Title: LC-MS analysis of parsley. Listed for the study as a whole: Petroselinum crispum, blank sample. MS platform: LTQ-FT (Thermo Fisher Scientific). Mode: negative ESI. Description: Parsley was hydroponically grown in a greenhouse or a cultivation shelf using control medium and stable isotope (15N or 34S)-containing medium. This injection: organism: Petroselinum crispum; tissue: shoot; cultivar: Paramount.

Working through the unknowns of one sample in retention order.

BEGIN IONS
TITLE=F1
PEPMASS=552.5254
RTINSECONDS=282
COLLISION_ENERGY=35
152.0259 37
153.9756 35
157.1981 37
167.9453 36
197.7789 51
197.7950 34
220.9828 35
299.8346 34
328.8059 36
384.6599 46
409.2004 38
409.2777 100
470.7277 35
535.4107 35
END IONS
Likely inorganic or metal-containing ion. Confidence 0.65.

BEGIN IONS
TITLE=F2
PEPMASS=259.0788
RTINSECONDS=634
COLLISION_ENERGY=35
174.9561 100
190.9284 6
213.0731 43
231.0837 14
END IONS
Mass differences fit CO to 231.0837, CH2O2 to 213.0731.

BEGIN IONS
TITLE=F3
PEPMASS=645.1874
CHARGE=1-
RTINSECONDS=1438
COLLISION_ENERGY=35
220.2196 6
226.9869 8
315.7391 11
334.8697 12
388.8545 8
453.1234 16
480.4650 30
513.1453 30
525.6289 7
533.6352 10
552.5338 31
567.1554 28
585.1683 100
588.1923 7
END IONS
Mass differences fit C2H4O2 to 585.1683, C5H8O4 to 513.1453.

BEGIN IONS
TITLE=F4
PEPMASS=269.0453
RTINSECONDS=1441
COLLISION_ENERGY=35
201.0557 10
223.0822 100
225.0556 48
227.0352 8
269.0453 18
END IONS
Ion formula probably C15H9O5-. This spectrum alone may not be enough to confirm it. Some main peaks are unassigned, so the spectrum may be mixed.

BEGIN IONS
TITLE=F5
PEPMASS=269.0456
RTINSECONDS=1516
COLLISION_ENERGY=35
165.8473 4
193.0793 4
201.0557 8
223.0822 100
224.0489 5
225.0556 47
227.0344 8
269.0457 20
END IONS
Ion formula probably C15H9O5-. This spectrum alone may not be enough to confirm it. Some main peaks are unassigned, so the spectrum may be mixed.

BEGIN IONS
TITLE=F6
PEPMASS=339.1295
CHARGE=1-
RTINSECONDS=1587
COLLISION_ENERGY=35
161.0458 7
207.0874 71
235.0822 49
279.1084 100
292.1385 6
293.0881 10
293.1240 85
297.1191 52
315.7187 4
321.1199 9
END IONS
Mass differences fit C2H2O to 297.1191, CH2O2 to 293.1240, C2H4O2 to 279.1084, C5H8O4 to 207.0874.

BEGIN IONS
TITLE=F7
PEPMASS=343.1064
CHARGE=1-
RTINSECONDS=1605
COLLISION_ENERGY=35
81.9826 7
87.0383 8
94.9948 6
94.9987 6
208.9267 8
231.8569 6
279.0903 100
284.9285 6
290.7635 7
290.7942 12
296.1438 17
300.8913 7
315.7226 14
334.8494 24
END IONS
Mass differences fit CH2O2 + H2O to 279.0903. Ranked ion formulas (unconfirmed): C14H20N2O6P- (score 0.11, explains 26%).

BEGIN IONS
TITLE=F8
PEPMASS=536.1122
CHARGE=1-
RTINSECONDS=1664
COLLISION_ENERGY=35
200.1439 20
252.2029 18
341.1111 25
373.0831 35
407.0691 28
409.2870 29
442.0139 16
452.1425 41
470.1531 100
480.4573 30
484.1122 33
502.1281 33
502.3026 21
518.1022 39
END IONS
Mass differences fit H2O to 518.1022, C5H7NO3 to 407.0691.

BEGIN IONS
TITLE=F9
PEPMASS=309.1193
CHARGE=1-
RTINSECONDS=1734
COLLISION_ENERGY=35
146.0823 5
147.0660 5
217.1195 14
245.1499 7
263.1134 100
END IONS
Mass differences fit CH2O2 to 263.1134. Ranked ion formulas (unconfirmed): C12H21O9- (score 0.51, explains 33%). If C12H21O9-: peaks explained: 263.1134 C11H19O7-, 147.0660 C6H11O4-.

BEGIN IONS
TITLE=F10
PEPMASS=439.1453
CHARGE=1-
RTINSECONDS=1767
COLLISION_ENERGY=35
116.1166 12
139.0139 12
175.0251 44 C6H7O6-
219.1087 12
255.9101 13
263.1136 79 C11H19O7-
271.8666 13
334.3824 12
358.8516 15
376.9795 14
377.1454 42 C16H25O10- (loss of CH2O3)
377.1785 12
411.3912 13
421.1346 100 C17H25O12- (loss of H2O)
END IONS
Ion formula probably C17H27O13-. Confidence 0.80.

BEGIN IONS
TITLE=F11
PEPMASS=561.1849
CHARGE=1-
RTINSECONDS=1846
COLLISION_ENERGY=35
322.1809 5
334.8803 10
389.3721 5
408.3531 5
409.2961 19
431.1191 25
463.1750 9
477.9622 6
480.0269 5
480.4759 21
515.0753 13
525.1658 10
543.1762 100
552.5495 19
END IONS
Mass differences fit H2O to 543.1762, 2 H2O to 525.1658.

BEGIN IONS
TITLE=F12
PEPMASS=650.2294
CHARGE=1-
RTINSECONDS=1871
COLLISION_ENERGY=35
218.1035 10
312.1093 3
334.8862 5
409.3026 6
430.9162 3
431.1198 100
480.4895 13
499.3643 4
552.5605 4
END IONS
Ranked ion formulas (unconfirmed): C27H40NO17- (score 0.79, explains 46%). Top candidate: [M-H]- of C27H41NO17. If C27H40NO17-: main product ions: 431.1198 C18H23O12-, 218.1035 C9H16NO5-.

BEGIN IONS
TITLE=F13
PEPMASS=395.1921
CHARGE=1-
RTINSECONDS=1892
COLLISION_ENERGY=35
111.9593 11
111.9637 13
117.0762 11
117.0845 14
160.0435 11
161.0457 16 C6H9O5-
170.8592 15
231.2431 18
253.2895 12
263.1128 26 C11H19O7-
297.8856 12
297.9179 12
349.1866 100 C16H29O8- (loss of CH2O2)
390.2493 12
END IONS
Ion formula probably C17H31O10-. Confidence 0.68.

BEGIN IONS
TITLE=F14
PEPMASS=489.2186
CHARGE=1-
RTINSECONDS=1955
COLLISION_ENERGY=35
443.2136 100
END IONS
The ion is C25H29N8OS-. This scan alone may not settle the call.

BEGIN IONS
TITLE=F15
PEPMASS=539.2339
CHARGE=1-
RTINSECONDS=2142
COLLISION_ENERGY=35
215.0920 12 C10H15O5-
300.7349 4
334.8789 10
363.1675 12 C16H27O9-
377.1466 29 C16H25O10-
377.1782 4
408.9983 5
409.1072 5
413.2927 5
490.2775 5
492.9889 5
493.2290 100 C22H37O12- (loss of CH2O2)
509.6198 4
526.2315 26
END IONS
Ion formula probably C23H39O14-. Confidence 0.65.

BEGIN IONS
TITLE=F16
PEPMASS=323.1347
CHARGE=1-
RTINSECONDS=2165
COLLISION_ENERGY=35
89.9161 15
119.0353 21 C4H7O4-
131.0353 16 C5H7O4-
143.0350 100 C6H7O4-
149.0456 49 C5H9O5-
151.8567 13
161.0450 33 C6H9O5-
161.0819 40 C7H13O4-
179.0562 96 C6H11O6-
262.3103 17
277.1294 23 C12H21O7- (loss of CH2O2)
279.1332 25
315.7448 32
323.1355 52 C13H23O9- precursor
END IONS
Ion formula probably C13H23O9-. Confidence 0.89.

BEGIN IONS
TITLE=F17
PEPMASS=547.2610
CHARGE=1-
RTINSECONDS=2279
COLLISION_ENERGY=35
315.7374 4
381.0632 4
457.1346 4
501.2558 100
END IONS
Mass differences fit CH2O2 to 501.2558. Ranked ion formulas (unconfirmed): C35H35N2O4- (score 0.31, explains 34%).

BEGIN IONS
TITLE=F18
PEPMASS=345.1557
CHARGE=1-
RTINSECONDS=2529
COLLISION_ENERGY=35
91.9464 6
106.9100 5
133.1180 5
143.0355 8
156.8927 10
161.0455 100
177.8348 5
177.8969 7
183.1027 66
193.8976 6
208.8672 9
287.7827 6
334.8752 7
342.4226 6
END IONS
Mass differences fit C6H10O5 to 183.1027. Ranked ion formulas (unconfirmed): C16H25O8- (score 0.42, explains 34%).

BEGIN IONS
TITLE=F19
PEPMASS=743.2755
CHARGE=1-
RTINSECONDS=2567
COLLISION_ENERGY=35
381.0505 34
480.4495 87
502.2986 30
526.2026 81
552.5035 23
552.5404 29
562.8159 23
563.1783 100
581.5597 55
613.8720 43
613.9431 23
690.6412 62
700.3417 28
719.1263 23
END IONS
Ion formula probably C34H47O18-. This scan alone may not settle the call. Some main peaks are unassigned, so the spectrum may be mixed.

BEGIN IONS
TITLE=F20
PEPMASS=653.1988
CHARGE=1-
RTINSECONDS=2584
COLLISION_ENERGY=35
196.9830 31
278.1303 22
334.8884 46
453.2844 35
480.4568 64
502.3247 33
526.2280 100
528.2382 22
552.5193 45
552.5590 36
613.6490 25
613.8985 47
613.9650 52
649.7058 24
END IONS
Ion formula probably C30H35O16-. What was isolated is the M+2 isotope of that ion.

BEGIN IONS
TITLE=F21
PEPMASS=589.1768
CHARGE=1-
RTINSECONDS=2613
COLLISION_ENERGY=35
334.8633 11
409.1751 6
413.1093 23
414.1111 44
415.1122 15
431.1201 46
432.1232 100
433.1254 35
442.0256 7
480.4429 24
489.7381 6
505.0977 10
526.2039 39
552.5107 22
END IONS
Ranked ion formulas (unconfirmed): C36H27F2N2O2S- (score 0.32, explains 67%).

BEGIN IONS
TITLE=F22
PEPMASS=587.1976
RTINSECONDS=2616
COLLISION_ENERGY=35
221.0208 3
307.6704 3
315.7415 5
381.0686 5 C13H17O13-
413.1090 42 C18H21O11-
431.1198 100 C18H23O12-
449.1674 17 C19H29O12-
502.3171 5
526.2344 14
552.5404 4
END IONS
Ion formula probably C26H35O15-. Confidence 0.59.

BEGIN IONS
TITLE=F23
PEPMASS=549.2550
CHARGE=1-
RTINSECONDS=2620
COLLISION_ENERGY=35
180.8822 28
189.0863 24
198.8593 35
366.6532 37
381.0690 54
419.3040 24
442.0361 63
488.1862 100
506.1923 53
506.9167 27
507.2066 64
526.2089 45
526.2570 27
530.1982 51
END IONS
Ion formula probably C25H41O13-. Some main peaks are unassigned, so the spectrum may be mixed.

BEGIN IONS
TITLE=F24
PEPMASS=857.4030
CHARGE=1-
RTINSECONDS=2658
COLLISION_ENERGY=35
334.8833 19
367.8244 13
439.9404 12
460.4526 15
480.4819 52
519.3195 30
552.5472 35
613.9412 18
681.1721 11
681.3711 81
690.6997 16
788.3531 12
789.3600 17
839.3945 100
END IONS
Mass differences fit H2O to 839.3945, C6H8O6 to 681.3711.

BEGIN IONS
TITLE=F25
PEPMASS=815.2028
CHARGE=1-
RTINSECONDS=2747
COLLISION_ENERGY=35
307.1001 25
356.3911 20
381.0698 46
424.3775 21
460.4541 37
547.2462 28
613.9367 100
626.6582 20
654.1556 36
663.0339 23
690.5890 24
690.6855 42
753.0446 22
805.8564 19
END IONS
Ion formula probably C38H39O20-. Some main peaks are unassigned, so the spectrum may be mixed.

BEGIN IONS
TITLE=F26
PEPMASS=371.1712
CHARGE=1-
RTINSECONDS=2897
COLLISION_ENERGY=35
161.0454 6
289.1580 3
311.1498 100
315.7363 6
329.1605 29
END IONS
Mass differences fit C2H2O to 329.1605, C2H4O2 to 311.1498. Ranked ion formulas (unconfirmed): C18H27O8- (score 0.50, explains 39%). Top candidate: [M-H]- of C18H28O8. If C18H27O8-: fragment formulas: 329.1605 C16H25O7-, 311.1498 C16H23O6-, 161.0454 C6H9O5-.

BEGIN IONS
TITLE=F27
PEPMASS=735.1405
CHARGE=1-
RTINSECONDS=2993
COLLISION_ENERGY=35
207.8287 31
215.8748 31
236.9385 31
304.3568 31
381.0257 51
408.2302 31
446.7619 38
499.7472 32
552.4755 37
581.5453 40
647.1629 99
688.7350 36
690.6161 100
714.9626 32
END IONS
Ion formula probably C32H31O20-. Some main peaks are unassigned, so the spectrum may be mixed.

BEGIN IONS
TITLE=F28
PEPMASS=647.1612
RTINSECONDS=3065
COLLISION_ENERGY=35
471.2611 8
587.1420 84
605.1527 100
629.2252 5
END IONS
Mass differences fit C2H2O to 605.1527, C2H4O2 to 587.1420. Ranked ion formulas (unconfirmed): C30H31O16- (score 0.77, explains 46%). Top candidate: [M-H]- of C30H32O16. If C30H31O16-: peaks explained: 605.1527 C28H29O15-, 587.1420 C28H27O14-.

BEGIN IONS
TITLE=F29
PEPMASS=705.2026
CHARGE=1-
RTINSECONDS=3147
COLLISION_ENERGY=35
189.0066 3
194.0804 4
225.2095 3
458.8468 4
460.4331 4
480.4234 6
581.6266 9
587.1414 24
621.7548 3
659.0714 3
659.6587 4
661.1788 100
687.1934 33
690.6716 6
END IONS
Mass differences fit H2O to 687.1934. Ranked ion formulas (unconfirmed): C46H29N2O6- (score 0.09, explains 52%).
